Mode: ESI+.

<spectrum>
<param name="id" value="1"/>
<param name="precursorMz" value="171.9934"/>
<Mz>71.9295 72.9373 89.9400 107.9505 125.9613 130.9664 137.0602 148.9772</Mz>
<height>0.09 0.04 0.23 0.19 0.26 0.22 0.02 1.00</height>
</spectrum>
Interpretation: Likely inorganic or metal-containing ion. Observed at 3.0 min.

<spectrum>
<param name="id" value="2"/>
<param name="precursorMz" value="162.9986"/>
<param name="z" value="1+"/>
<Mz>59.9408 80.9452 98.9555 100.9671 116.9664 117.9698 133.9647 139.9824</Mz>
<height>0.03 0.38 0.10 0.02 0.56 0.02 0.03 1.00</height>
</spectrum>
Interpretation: Likely inorganic or metal-containing ion. Observed at 3.3 min.

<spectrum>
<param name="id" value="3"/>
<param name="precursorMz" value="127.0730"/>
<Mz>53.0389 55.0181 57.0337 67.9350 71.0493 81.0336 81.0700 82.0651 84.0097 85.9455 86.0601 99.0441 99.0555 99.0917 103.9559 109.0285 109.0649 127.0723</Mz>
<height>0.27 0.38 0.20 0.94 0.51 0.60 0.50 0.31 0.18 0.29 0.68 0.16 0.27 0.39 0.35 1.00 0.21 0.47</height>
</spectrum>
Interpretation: Fragments with one fitting formula: 99.0555 C4H7N2O+, 86.0601 C4H8NO+, 82.0651 C5H8N+, 57.0337 C3H5O+, 55.0181 C3H3O+, 53.0389 C4H5+. No formula scored well. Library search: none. Observed at 1.1 min.

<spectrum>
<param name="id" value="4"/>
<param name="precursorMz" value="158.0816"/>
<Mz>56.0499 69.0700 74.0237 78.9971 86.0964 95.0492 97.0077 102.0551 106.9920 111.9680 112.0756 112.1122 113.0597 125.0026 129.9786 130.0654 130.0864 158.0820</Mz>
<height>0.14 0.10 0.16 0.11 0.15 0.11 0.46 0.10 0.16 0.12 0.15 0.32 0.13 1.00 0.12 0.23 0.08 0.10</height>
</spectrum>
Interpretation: Ion formula probably C7H12NO3+. Much of the strong signal is not assigned to this ion. Observed at 1.5 min.

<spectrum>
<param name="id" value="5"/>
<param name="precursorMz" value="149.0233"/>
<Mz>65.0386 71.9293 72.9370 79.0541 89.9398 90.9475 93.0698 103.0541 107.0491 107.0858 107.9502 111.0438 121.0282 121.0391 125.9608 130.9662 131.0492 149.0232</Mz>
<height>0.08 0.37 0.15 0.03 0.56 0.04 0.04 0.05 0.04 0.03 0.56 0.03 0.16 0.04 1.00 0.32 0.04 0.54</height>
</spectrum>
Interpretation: Likely inorganic or metal-containing ion. Observed at 2.0 min.

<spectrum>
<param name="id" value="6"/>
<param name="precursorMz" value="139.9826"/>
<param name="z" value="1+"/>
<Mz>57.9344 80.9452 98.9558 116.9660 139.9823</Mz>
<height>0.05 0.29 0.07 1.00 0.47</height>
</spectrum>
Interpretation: Likely inorganic or metal-containing ion. Observed at 3.1 min.

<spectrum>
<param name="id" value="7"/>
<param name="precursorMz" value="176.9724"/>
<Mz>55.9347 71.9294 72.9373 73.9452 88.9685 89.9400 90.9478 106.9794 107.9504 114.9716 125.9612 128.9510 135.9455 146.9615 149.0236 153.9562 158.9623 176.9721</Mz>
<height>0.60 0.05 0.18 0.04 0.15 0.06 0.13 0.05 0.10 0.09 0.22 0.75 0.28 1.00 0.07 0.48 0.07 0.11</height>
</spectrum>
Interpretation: Likely inorganic or metal-containing ion. Observed at 3.1 min.

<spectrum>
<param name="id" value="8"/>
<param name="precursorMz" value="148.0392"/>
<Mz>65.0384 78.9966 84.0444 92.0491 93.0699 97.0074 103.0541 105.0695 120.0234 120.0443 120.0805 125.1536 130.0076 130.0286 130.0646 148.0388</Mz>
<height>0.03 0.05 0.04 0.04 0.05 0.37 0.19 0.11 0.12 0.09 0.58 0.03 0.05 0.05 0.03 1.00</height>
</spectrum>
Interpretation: Composition C8H6NO2+; not identified further. Observed at 2.0 min.

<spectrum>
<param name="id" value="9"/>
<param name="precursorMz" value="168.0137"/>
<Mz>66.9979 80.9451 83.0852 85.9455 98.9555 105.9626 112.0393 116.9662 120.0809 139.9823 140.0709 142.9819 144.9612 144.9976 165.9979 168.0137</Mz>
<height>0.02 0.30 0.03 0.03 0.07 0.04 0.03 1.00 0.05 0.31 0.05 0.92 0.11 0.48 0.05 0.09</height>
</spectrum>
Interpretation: Likely inorganic or metal-containing ion. Observed at 1.2 min.

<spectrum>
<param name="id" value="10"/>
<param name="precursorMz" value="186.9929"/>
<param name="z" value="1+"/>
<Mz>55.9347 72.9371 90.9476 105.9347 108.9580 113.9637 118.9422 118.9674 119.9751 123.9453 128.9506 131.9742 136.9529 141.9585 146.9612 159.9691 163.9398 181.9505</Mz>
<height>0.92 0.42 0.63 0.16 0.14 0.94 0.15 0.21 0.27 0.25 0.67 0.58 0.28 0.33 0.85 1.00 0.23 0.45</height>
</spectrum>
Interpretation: Likely inorganic or metal-containing ion. Observed at 1.1 min.

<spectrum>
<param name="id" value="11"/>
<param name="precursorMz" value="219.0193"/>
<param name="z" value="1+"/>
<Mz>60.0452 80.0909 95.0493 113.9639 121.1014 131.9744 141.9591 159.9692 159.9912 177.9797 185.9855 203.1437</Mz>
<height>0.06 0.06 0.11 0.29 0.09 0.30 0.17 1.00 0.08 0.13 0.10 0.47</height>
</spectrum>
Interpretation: Likely inorganic or metal-containing ion. Observed at 1.4 min.

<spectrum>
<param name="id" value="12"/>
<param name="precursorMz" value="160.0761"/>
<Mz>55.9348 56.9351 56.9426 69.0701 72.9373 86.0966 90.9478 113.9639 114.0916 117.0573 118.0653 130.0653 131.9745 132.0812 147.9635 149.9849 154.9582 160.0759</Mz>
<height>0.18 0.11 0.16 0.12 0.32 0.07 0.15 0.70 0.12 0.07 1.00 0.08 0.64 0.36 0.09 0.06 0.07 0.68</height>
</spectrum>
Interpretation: Likely Indole-3-acetaldehyde, O=CCc1c[nH]c2ccccc12 (C10H9NO, [M+H]+). Much of the strong signal is not assigned to this ion. Observed at 3.2 min.

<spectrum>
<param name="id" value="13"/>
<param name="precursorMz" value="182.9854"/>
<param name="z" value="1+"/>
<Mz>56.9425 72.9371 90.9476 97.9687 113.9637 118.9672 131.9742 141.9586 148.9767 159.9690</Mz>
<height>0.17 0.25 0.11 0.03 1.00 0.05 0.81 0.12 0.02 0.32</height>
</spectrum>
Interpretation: Likely inorganic or metal-containing ion. Observed at 1.1 min.

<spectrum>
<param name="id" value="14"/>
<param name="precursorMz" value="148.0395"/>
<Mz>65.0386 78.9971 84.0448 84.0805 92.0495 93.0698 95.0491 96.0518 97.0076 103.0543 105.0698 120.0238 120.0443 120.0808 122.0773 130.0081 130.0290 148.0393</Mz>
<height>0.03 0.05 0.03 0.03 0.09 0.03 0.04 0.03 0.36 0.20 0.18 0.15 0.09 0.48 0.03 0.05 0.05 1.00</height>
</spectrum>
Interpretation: Composition C8H6NO2+; not identified further. Observed at 1.2 min.

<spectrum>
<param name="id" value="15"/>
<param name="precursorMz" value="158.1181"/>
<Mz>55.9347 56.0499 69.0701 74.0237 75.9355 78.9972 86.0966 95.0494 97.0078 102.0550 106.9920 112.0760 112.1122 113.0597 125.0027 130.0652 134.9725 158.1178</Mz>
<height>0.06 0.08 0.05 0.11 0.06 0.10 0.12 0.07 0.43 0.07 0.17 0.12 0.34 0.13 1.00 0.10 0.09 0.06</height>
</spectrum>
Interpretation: Ion formula probably C8H16NO2+. The call may need more than this one scan. Much of the strong signal is not assigned to this ion. Observed at 3.1 min.

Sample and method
Instrument: Q Exactive
Study design: Eight clinical Pseudomonas aeruginosa isolates from cystic fibrosis patients were cultured in LB and extracted with three solvent methods to profile specialized metabolites such as quinolones, rhamnolipids, phenazines and pyochelins. Extraction solvent effects on metabolite diversity were compared.
Run type: blank
Dataset: P aeruginosa specialized metabolome
